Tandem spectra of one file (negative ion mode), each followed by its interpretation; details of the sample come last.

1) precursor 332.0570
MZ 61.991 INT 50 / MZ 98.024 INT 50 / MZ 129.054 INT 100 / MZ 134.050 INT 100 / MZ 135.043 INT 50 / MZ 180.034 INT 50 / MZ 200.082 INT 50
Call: Ion formula probably C11H15ClN5O3S-. This ion alone may not settle the call. Elutes at 92 s.

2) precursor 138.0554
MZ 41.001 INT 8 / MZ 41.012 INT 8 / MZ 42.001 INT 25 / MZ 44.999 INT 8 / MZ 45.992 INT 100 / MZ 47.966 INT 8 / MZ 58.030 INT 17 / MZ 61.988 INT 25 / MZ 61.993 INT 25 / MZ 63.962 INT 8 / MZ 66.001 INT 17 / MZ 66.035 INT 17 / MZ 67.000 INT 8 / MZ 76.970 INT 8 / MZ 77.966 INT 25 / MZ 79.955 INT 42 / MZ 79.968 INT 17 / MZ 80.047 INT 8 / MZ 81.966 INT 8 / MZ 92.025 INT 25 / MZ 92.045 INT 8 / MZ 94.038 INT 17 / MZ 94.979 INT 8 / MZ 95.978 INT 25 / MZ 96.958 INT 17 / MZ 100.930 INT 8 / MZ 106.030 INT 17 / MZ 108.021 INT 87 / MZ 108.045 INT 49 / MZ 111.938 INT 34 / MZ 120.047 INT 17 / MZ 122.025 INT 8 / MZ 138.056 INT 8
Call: Ion formula C7H8NO2-; adduct and structure open. Some main peaks are unassigned, so the spectrum may be mixed. Elutes at 90 s.

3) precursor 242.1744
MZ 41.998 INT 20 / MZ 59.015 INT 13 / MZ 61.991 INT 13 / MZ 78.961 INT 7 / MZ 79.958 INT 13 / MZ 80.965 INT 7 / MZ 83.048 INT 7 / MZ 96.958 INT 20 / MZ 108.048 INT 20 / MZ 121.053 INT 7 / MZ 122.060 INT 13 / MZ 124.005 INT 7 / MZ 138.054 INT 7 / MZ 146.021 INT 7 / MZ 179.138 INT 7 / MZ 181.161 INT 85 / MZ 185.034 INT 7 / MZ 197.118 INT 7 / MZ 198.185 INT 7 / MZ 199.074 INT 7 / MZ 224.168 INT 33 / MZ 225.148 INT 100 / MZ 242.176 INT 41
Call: Ion formula C13H24NO3-; adduct and structure open. A better scan would help confirm this. Elutes at 93 s.

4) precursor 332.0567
MZ 74.008 INT 25 (C2H4NS-) / MZ 115.049 INT 25 / MZ 116.062 INT 25 / MZ 129.054 INT 50 / MZ 134.045 INT 50 / MZ 180.030 INT 100 / MZ 200.082 INT 50 / MZ 250.138 INT 50
Call: Ion formula probably C11H15ClN5O3S-. This ion alone may not settle the call. Elutes at 90 s.

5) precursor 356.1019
MZ 59.013 INT 12 (C2H3O2-) / MZ 93.033 INT 2 / MZ 107.036 INT 1 / MZ 134.045 INT 100 (C4H8NO4-) / MZ 274.101 INT 1 / MZ 296.083 INT 2
Call: [M+CH3COO]- of C11H15N5O3S, probably 5'-methylthioadenosine, CSCC1OC(n2cnc3c(N)ncnc32)C(O)C1O. The spectrum may be mixed. Elutes at 92 s.
Candidates for C11H15N5O3S [M+CH3COO]-, with the chance of each: 5'-methylthioadenosine, CSCC1OC(n2cnc3c(N)ncnc32)C(O)C1O 0.81; none of these 0.19

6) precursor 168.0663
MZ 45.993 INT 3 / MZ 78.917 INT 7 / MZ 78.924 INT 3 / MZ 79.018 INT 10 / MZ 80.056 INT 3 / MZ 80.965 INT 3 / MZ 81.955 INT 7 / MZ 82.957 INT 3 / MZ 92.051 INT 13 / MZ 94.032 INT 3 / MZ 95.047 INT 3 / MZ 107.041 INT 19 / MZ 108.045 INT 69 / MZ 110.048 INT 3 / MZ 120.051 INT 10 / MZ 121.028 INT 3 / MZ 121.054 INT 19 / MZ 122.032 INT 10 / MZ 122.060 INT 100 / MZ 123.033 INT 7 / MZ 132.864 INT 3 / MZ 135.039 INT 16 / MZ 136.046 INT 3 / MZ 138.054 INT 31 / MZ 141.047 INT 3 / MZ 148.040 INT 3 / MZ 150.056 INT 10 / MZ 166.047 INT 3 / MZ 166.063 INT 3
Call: Ion formula probably C8H10NO3-. This ion alone may not settle the call. Elutes at 91 s.

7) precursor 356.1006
MZ 59.015 INT 12 (C2H3O2-) / MZ 107.035 INT 1 / MZ 134.047 INT 100 / MZ 296.083 INT 1
Call: [M+CH3COO]- of C11H15N5O3S, probably 5'-methylthioadenosine, CSCC1OC(n2cnc3c(N)ncnc32)C(O)C1O. The spectrum may be mixed. Elutes at 91 s.
Candidates for C11H15N5O3S [M+CH3COO]-, with the chance of each: 5'-methylthioadenosine, CSCC1OC(n2cnc3c(N)ncnc32)C(O)C1O 0.81; none of these 0.19

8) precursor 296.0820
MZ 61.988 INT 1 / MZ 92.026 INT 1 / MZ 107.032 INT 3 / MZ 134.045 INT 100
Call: Tentatively 5'-methylthioadenosine, CSCC1OC(n2cnc3c(N)ncnc32)C(O)C1O (C11H15N5O3S, [M-H]-). Elutes at 93 s.
Candidates for C11H15N5O3S [M-H]-, with the chance of each: 5'-methylthioadenosine, CSCC1OC(n2cnc3c(N)ncnc32)C(O)C1O 0.52; none of these 0.48

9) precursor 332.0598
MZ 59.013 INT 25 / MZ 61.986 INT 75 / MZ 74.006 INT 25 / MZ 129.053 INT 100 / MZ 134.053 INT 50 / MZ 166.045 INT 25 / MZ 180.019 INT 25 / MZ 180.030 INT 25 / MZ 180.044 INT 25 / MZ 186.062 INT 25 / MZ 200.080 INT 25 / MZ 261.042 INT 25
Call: Ion formula C11H15ClN5O3S-; adduct and structure open. This ion alone may not settle the call. Elutes at 86 s.

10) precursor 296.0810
MZ 61.986 INT 3 / MZ 92.025 INT 3 / MZ 107.035 INT 4 / MZ 119.942 INT 2 / MZ 129.053 INT 5 / MZ 134.047 INT 100 (C5H4N5- (loss of C6H10O3S)) / MZ 135.007 INT 2 / MZ 138.054 INT 2 / MZ 208.000 INT 2 / MZ 235.992 INT 2
Call: Tentatively 5'-methylthioadenosine, CSCC1OC(n2cnc3c(N)ncnc32)C(O)C1O (C11H15N5O3S, [M-H]-). Elutes at 88 s.
Candidates for C11H15N5O3S [M-H]-, with the chance of each: 5'-methylthioadenosine, CSCC1OC(n2cnc3c(N)ncnc32)C(O)C1O 0.52; none of these 0.48

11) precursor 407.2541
MZ 59.016 INT 18 / MZ 61.990 INT 11 / MZ 78.922 INT 11 / MZ 78.959 INT 51 (O3P-) / MZ 93.033 INT 4 (C6H5O-) / MZ 104.971 INT 4 / MZ 110.986 INT 66 (CH4O4P-) / MZ 111.017 INT 7 / MZ 115.041 INT 7 (C5H7O3-) / MZ 117.024 INT 4 / MZ 119.945 INT 4 / MZ 122.979 INT 4 / MZ 123.992 INT 4 / MZ 129.054 INT 21 / MZ 146.963 INT 7 / MZ 167.011 INT 78 (C4H8O5P-) / MZ 192.053 INT 4 / MZ 195.109 INT 4 / MZ 224.095 INT 4 / MZ 239.235 INT 59 / MZ 240.233 INT 4 / MZ 373.244 INT 4 / MZ 375.202 INT 4 / MZ 375.221 INT 7 / MZ 407.254 INT 100 (C20H40O6P- precursor)
Call: Ion formula probably C20H40O6P-. A better scan would help confirm this. Elutes at 89 s.

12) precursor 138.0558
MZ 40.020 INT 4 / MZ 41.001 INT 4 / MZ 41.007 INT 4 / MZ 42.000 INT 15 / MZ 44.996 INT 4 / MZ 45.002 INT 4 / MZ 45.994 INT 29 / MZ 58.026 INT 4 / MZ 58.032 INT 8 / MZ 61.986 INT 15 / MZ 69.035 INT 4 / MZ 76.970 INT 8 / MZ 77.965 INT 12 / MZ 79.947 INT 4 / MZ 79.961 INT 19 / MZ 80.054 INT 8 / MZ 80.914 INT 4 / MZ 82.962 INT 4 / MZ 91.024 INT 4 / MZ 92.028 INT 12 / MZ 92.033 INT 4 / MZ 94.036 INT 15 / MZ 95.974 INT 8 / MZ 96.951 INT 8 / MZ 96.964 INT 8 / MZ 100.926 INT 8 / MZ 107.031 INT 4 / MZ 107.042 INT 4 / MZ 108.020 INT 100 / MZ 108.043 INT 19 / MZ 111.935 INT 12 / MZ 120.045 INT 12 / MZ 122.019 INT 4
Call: Ion formula C7H8NO2-; adduct and structure open. May be an in-source fragment. Some main peaks are unassigned, so the spectrum may be mixed. Elutes at 87 s.

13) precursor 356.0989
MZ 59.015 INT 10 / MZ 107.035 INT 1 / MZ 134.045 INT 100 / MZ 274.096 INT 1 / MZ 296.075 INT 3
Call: Small ions: 59.015 C2H3O2-. No formula scored well. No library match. The spectrum may be mixed. Elutes at 88 s.

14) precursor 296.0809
MZ 92.025 INT 1 / MZ 107.035 INT 8 / MZ 129.053 INT 1 / MZ 134.047 INT 100 (C5H4N5- (loss of C6H10O3S))
Call: Tentatively 5'-methylthioadenosine, CSCC1OC(n2cnc3c(N)ncnc32)C(O)C1O (C11H15N5O3S, [M-H]-). Elutes at 91 s.
Candidates for C11H15N5O3S [M-H]-, with the chance of each: 5'-methylthioadenosine, CSCC1OC(n2cnc3c(N)ncnc32)C(O)C1O 0.52; none of these 0.48

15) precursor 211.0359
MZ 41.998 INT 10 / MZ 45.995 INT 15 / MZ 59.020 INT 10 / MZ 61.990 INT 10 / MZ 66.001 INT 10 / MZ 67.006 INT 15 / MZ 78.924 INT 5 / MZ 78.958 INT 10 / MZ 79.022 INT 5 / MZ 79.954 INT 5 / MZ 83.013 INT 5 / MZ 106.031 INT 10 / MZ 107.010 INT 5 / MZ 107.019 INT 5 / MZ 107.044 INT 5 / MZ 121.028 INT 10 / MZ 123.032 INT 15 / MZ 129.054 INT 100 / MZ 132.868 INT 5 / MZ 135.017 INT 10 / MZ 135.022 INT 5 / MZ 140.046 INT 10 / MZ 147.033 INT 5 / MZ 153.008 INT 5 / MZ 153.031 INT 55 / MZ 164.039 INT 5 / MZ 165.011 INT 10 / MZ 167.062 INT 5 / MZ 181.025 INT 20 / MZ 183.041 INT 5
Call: No formula scored well. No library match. The spectrum may be mixed. Elutes at 88 s.

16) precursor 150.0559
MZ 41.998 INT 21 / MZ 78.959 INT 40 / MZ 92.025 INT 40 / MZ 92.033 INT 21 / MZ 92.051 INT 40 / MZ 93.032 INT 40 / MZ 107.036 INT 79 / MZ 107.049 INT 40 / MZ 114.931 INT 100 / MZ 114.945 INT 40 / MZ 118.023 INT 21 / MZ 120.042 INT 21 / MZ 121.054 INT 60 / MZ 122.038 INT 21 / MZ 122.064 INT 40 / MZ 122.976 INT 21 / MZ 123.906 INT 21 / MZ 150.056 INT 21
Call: Ion formula C8H8NO2-; adduct and structure open. A better scan would help confirm this. Elutes at 94 s.

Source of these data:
Sample origin: Homo sapiens
Acquired on: ABI Sciex 6600 TripleTOF
Preparation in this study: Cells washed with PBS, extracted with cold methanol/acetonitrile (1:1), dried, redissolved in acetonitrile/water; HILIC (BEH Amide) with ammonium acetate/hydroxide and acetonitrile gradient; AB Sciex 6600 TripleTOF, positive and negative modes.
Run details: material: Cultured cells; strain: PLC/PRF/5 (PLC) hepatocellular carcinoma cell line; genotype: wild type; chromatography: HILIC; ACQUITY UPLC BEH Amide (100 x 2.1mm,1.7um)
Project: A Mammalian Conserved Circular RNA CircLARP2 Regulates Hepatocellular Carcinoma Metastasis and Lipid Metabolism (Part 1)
